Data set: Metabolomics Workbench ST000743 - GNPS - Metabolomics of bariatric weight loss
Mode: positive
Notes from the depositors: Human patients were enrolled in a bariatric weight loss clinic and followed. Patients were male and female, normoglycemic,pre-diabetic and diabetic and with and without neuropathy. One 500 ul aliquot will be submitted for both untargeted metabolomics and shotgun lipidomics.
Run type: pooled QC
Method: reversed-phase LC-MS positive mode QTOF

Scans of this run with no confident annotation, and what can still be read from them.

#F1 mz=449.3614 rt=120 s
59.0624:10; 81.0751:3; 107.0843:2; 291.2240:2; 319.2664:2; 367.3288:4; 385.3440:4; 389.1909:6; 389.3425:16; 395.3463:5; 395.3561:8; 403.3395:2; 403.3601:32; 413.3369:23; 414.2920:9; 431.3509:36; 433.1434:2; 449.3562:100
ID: Neutral losses: H2O to 431.3509, CH2O2 + H2O to 385.3440.

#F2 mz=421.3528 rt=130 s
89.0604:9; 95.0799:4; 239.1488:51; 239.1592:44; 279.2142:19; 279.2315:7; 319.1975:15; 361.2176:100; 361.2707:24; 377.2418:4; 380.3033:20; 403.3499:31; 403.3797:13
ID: Composition C23H49O6+; not identified further. This ion alone may not settle the call.

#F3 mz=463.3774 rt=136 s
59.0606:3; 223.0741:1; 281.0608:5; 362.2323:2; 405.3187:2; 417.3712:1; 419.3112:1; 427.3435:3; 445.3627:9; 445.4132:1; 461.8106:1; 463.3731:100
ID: Neutral losses: CH2O2 to 417.3712. Small ions: 59.0606 C2H7N2+.

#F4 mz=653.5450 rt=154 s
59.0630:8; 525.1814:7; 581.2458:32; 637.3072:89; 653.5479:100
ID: Best ion formula, uncertain: C38H73N2O6+. This ion alone may not settle the call. Some main peaks are unassigned, so the spectrum may be mixed.

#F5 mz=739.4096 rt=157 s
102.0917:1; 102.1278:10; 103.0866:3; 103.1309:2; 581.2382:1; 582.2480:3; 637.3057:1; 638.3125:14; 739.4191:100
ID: Small ions: 103.0866 C4H11N2O+, 102.1278 C6H16N+, 102.0917 C5H12NO+.

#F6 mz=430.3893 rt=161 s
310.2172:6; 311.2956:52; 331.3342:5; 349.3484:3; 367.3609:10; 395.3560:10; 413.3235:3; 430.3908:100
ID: Candidate ion formulas, none certain: C25H52NO4+ (score 0.48, explains 37%).

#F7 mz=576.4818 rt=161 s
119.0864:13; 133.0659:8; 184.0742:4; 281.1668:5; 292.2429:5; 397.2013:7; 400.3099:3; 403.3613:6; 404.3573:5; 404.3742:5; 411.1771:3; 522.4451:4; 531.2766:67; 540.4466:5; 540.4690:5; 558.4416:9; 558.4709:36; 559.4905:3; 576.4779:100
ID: Neutral losses: H2O to 558.4709. Small ions: 119.0864 C9H11+.

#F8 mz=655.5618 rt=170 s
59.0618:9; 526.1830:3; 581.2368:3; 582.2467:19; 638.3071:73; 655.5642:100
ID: Best ion formula, uncertain: C38H75N2O6+. This ion alone may not settle the call.

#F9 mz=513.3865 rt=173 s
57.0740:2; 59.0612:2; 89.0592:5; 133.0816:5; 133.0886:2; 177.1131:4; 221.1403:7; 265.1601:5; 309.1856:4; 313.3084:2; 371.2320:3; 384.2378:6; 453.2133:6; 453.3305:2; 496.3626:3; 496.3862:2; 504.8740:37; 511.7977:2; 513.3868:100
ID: Small ions: 89.0592 C4H9O2+, 59.0612 C2H7N2+.

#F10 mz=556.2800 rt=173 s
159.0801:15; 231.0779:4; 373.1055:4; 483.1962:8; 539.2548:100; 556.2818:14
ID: Candidate ion formulas, none certain: C24H48NO9P2+ (score 0.13, explains 82%).

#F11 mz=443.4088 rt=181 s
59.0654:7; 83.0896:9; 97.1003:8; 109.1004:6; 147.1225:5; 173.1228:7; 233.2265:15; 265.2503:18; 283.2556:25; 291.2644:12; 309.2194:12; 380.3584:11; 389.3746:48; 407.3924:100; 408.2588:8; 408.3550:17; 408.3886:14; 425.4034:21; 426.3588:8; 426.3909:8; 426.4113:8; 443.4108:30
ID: Composition C27H55O4+; not identified further. A better scan would help confirm this.

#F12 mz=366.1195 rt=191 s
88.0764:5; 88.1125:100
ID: Small ions: 88.1125 C5H14N+, 88.0764 C4H10NO+. Candidate ion formulas, none certain: C17H20NO8+ (score 0.80, explains 75%).

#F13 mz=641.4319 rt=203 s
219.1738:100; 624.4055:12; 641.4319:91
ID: Neutral losses: NH3 to 624.4055. Candidate ion formulas, none certain: C33H61N4O6S+ (score 0.23, explains 92%).

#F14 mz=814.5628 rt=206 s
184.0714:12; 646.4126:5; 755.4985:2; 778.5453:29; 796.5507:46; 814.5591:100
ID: Best ion formula, uncertain: C44H81NO10P+.

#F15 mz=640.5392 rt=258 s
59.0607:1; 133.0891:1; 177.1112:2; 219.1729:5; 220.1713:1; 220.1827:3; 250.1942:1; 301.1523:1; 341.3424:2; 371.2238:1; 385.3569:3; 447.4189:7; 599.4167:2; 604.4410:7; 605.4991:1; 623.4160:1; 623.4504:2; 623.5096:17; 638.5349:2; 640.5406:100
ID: Neutral losses: NH3 to 623.5096. Small ions: 59.0607 C2H7N2+.
